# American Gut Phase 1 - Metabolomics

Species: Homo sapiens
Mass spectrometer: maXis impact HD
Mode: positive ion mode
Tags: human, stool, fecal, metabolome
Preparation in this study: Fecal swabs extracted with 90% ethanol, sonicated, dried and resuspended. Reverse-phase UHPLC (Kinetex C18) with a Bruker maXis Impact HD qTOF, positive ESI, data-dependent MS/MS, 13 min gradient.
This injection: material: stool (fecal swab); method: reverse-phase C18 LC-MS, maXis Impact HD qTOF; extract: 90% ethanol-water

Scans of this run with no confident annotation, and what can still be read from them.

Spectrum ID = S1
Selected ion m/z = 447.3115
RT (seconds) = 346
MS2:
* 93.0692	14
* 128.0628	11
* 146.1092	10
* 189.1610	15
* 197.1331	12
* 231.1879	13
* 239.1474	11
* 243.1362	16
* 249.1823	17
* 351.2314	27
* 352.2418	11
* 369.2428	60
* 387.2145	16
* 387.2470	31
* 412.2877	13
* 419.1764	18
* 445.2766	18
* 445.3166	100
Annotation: Best ion formula, uncertain: C27H43O5+. Some main peaks are unassigned, so the spectrum may be mixed.

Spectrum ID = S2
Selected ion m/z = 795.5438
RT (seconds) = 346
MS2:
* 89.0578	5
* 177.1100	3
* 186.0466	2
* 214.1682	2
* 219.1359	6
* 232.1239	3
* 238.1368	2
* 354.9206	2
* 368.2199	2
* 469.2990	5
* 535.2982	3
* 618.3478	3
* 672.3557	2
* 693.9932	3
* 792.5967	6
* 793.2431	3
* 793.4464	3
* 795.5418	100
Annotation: Best ion formula, uncertain: C39H80NaO14+. Another ion of the same compound would help confirm this.

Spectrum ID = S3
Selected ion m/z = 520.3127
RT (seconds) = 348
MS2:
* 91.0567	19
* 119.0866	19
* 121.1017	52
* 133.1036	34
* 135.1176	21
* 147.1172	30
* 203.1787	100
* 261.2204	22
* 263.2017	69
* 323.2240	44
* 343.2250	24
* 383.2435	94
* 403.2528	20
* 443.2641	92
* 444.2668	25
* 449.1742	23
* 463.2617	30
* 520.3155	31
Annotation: Composition C25H46NO10+; not identified further. A better scan would help confirm this. Confidence 0.94.
Annotated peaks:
- 119.0866 C9H11+
- 121.1017 C9H13+
- 135.1176 C10H15+
- 147.1172 C11H15+
- 203.1787 C15H23+
- 261.2204 C18H29O+
- 263.2017 C17H27O2+
- 323.2240 C19H31O4+ (C6H15NO6 lost)
- 383.2435 C21H35O6+ (C4H11NO4 lost)
- 443.2641 C23H39O8+ (C2H7NO2 lost)
- 520.3155 precursor

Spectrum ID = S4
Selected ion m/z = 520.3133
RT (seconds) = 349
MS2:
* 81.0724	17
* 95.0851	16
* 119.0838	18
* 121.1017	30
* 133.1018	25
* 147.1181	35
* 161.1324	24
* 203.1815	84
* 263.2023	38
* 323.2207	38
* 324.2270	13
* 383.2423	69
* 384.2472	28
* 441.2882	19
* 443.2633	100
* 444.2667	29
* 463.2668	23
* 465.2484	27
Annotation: Composition C25H46NO10+; not identified further. A better scan would help confirm this. Confidence 0.94.
Annotated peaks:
- 95.0851 C7H11+
- 121.1017 C9H13+
- 161.1324 C12H17+
- 263.2023 C17H27O2+
- 323.2207 C19H31O4+ (C6H15NO6 lost)
- 383.2423 C21H35O6+ (C4H11NO4 lost)
- 441.2882 C24H41O7+ (CH5NO3 lost)
- 443.2633 C23H39O8+ (C2H7NO2 lost)

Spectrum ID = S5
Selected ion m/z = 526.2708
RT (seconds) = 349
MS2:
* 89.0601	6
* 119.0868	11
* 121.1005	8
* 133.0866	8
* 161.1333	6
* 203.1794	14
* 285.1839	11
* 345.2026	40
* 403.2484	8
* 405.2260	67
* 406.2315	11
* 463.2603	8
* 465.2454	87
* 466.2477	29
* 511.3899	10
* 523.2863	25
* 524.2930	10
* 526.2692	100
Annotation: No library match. No confident formula. Low-mass fragments fit 161.1333 C12H17+, 121.1005 C9H13+, 89.0601 C4H9O2+.

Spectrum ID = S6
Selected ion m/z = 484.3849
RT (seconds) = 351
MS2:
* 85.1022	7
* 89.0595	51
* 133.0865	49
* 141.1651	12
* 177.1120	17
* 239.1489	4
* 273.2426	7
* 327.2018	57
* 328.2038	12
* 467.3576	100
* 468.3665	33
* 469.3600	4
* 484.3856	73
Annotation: Tentatively CCCCCCCCCCOCCOCCOCCOCCOCCOCCOCCO or a related isomer (C24H50O8, [M+NH4]+). Class: Organooxygen compounds. Confidence 0.57.
Annotated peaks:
- 85.1022 C6H13+
- 89.0595 C4H9O2+
- 177.1120 C8H17O4+
- 239.1489 C10H23O6+
- 327.2018 C14H31O8+ (C10H23N lost)
- 467.3576 C24H51O8+ (NH3 lost)
- 484.3856 precursor
Chance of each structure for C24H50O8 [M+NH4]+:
- CCCCCCCCCCOCCOCCOCCOCCOCCOCCOCCO: 0.57
- CC(C)CCCCCCCOCCOCCOCCOCCOCCOCCOCCO: 0.06
- none of these: 0.37

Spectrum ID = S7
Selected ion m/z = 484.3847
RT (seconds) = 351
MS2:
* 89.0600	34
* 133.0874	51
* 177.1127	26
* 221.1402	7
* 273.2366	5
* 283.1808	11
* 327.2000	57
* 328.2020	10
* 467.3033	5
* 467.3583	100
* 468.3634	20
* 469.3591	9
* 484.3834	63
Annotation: Best ion formula, uncertain: C24H54NO8+. A better scan would help confirm this. Confidence 0.73.
Annotated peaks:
- 89.0600 C4H9O2+
- 177.1127 C8H17O4+
- 327.2000 C14H31O8+ (C10H23N lost)
- 467.3583 C24H51O8+ (NH3 lost)
- 484.3834 precursor
Chance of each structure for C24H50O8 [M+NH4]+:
- CCCCCCCCCCOCCOCCOCCOCCOCCOCCOCCO: 0.27
- CCCCCCCCCCC(O)COCCOCCOCCOCCOCCOCCO: 0.04
- none of these: 0.69

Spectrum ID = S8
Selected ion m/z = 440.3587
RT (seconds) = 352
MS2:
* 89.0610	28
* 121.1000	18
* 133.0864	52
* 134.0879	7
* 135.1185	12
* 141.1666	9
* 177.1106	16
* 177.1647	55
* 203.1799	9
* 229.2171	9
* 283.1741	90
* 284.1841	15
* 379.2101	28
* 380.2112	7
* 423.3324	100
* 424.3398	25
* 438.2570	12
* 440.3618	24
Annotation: C22H50NO7+; most likely C22H46O7 as [M+NH4]+. No structure assigned. Class: Organooxygen compounds. A better scan would help confirm this. Confidence 0.92.
Annotated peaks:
- 177.1647 C13H21+
- 203.1799 C15H23+
- 229.2171 C14H29O2+
- 283.1741 C12H27O7+ (C10H23N lost)
- 423.3324 C22H47O7+ (NH3 lost)
- 440.3618 precursor
Chance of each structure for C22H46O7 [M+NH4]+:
- CCCCCCCCCCOCCOCCOCCOCCOCCOCCO: 0.37
- CCCCCCCCC(C)OCCOCCOCCOCCOCCOCCO (in silico): 0.04
- CCCCCC(CCC)COCCOCCOCCOCCOCCOCCO: 0.04
- none of these: 0.55

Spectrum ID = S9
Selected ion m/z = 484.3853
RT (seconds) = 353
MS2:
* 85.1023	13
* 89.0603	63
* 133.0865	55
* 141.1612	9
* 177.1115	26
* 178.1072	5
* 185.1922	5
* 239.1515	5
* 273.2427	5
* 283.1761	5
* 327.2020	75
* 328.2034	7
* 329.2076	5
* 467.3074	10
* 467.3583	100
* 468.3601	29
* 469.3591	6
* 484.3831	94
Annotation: Tentatively CCCCCCCCCCOCCOCCOCCOCCOCCOCCOCCO or a related isomer (C24H50O8, [M+NH4]+). Confidence 0.57.
Annotated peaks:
- 85.1023 C6H13+
- 89.0603 C4H9O2+
- 177.1115 C8H17O4+
- 178.1072 C7H16NO4+
- 283.1761 C12H27O7+
- 327.2020 C14H31O8+ (C10H23N lost)
- 467.3583 C24H51O8+ (NH3 lost)
- 484.3831 precursor
Chance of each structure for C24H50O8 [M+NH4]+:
- CCCCCCCCCCOCCOCCOCCOCCOCCOCCOCCO: 0.57
- CC(C)CCCCCCCOCCOCCOCCOCCOCCOCCOCCO: 0.06
- none of these: 0.37

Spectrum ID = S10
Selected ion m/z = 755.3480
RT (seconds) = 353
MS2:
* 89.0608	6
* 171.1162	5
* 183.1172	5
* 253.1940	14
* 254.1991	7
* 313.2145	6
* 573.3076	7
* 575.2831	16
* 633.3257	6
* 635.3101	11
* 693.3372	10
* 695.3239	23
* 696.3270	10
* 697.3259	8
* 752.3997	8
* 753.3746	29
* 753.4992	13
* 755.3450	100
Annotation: Best ion formula, uncertain: C35H56NaO16+. The call may need more than this one scan. Confidence 0.56.
Annotated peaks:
- 89.0608 C4H9O2+
- 171.1162 C13H15+
- 183.1172 C14H15+
- 313.2145 C19H30NaO2+
- 575.2831 C29H44NaO10+ (C6H12O6 lost)
- 635.3101 C33H47O12+ (C2H9NaO4 lost)
- 693.3372 C32H53O16+ (C3H3Na lost)
- 695.3239 C33H52NaO14+ (C2H4O2 lost)
- 755.3450 precursor

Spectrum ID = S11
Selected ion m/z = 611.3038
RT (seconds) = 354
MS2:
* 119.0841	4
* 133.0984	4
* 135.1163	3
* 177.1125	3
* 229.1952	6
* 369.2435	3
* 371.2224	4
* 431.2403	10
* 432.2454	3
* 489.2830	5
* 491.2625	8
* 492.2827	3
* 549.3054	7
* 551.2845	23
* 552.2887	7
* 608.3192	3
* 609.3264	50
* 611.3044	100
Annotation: Best ion formula, uncertain: C29H48NaO12+. A better scan would help confirm this.

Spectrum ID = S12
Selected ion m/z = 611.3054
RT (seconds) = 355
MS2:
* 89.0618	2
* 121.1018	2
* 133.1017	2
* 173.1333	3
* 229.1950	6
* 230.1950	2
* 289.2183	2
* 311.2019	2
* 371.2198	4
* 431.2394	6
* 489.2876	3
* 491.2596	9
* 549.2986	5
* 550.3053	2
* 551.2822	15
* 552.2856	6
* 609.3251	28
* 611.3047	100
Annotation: Best ion formula, uncertain: C29H48NaO12+. A better scan would help confirm this. Confidence 0.82.
Annotated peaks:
- 121.1018 C9H13+
- 173.1333 C13H17+
- 229.1950 C17H25+
- 289.2183 C19H29O2+
- 311.2019 C21H27O2+
- 371.2198 C21H32NaO4+
- 431.2394 C23H36NaO6+ (C6H12O6 lost)
- 489.2876 C28H41O7+ (CH7NaO5 lost)
- 491.2596 C25H40NaO8+ (C4H8O4 lost)
- 551.2822 C27H44NaO10+ (C2H4O2 lost)
- 611.3047 precursor

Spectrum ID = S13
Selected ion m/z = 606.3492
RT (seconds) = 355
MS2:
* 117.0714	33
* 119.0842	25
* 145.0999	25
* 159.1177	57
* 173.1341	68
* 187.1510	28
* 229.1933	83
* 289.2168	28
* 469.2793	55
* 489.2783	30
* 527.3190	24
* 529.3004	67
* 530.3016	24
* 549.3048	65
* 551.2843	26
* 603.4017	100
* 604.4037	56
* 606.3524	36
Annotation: Best ion formula, uncertain: C29H52NO12+. A better scan would help confirm this.

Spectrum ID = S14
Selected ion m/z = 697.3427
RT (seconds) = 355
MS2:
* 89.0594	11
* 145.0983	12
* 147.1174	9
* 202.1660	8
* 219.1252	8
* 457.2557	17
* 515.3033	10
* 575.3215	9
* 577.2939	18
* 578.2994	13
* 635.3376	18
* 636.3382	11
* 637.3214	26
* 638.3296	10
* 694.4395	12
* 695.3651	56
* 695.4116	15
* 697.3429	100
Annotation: Best ion formula, uncertain: C33H54NaO14+. A better scan would help confirm this.

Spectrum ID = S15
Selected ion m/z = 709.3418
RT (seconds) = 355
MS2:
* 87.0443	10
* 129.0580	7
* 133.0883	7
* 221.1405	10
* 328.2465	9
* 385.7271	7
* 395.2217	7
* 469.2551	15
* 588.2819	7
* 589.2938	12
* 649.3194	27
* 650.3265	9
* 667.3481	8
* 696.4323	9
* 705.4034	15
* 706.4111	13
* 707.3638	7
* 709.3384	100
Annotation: Best ion formula, uncertain: C34H54NaO14+. A better scan would help confirm this.

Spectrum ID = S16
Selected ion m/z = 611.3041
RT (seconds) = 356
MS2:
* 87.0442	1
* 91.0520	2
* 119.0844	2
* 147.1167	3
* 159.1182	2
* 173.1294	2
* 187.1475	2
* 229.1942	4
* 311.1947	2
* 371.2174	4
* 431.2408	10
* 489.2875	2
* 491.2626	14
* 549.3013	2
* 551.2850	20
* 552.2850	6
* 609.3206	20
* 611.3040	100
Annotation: Best ion formula, uncertain: C29H48NaO12+. A better scan would help confirm this. Confidence 0.86.
Annotated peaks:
- 87.0442 C4H7O2+
- 147.1167 C11H15+
- 187.1475 C14H19+
- 431.2408 C23H36NaO6+ (C6H12O6 lost)
- 489.2875 C28H41O7+ (CH7NaO5 lost)
- 549.3013 C28H46NaO9+ (CH2O3 lost)
- 611.3040 precursor

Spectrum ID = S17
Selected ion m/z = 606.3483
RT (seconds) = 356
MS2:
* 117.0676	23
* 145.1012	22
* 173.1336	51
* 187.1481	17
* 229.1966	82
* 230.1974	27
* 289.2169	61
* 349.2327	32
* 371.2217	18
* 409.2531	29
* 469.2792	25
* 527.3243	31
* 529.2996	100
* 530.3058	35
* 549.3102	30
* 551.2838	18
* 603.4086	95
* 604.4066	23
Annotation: Best ion formula, uncertain: C29H52NO12+. A better scan would help confirm this. Confidence 0.77.
Annotated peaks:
- 145.1012 C11H13+
- 173.1336 C13H17+
- 187.1481 C14H19+
- 229.1966 C17H25+
- 289.2169 C19H29O2+
- 469.2792 C25H41O8+ (C4H11NO4 lost)
- 527.3243 C28H47O9+ (CH5NO3 lost)
- 529.2996 C27H45O10+ (C2H7NO2 lost)

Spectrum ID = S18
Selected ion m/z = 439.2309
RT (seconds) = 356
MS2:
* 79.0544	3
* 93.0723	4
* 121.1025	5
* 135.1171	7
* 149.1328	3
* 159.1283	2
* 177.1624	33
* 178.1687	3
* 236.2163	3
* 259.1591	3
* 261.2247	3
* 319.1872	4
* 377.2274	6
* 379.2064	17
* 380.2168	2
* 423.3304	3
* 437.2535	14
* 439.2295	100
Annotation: Best ion formula, uncertain: C21H36NaO8+. A better scan would help confirm this.

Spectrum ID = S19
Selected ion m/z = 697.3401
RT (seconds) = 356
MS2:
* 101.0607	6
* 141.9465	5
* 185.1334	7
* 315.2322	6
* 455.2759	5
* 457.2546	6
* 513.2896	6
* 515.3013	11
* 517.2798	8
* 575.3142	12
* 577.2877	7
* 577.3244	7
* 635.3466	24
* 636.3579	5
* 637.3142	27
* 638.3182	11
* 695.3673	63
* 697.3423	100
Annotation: Best ion formula, uncertain: C33H54NaO14+. A better scan would help confirm this.

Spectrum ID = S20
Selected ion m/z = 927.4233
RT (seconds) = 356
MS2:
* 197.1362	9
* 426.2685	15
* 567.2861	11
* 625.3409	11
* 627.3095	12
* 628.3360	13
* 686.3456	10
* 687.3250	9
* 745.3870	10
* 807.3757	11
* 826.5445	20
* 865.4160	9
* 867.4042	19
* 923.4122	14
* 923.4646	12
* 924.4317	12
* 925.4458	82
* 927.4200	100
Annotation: Best ion formula, uncertain: C43H68NaO20+. A better scan would help confirm this.

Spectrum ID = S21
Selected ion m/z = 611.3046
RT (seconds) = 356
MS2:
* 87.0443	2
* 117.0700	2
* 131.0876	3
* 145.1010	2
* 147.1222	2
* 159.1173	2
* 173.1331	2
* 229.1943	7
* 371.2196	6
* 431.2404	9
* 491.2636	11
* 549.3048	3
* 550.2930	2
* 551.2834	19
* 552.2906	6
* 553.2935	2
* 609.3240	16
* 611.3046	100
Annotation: Best ion formula, uncertain: C29H48NaO12+. A better scan would help confirm this. Confidence 0.86.
Annotated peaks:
- 87.0443 C4H7O2+
- 117.0700 C9H9+
- 145.1010 C11H13+
- 159.1173 C12H15+
- 173.1331 C13H17+
- 371.2196 C21H32NaO4+
- 431.2404 C23H36NaO6+ (C6H12O6 lost)
- 549.3048 C28H46NaO9+ (CH2O3 lost)
- 551.2834 C27H44NaO10+ (C2H4O2 lost)
- 611.3046 precursor

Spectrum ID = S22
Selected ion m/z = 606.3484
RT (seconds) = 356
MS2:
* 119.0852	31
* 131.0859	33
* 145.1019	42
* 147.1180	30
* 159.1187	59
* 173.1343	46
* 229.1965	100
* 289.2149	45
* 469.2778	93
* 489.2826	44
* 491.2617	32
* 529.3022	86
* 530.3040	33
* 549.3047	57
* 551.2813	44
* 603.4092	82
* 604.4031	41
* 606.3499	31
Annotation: Best ion formula, uncertain: C29H52NO12+. A better scan would help confirm this.

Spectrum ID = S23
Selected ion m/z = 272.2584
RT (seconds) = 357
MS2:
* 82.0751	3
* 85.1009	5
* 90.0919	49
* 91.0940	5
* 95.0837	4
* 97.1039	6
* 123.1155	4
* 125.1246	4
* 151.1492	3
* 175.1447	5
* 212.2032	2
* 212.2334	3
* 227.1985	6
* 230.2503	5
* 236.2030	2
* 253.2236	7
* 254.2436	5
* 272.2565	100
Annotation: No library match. No confident formula. Low-mass fragments fit 90.0919 C4H12NO+, 85.1009 C6H13+.

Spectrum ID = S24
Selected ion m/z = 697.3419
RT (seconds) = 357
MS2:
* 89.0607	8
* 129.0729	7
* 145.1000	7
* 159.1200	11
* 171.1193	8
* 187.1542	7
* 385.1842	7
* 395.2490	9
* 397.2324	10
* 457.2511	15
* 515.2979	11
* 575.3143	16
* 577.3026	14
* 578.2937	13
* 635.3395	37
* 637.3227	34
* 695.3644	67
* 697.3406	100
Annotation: Best ion formula, uncertain: C33H54NaO14+. A better scan would help confirm this.

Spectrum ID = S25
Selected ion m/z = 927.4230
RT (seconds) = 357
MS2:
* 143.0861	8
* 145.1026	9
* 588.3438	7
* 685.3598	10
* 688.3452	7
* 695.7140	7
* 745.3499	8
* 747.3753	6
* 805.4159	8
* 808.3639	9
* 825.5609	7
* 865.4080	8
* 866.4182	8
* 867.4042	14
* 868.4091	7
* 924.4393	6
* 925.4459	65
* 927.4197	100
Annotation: Best ion formula, uncertain: C43H68NaO20+. A better scan would help confirm this.
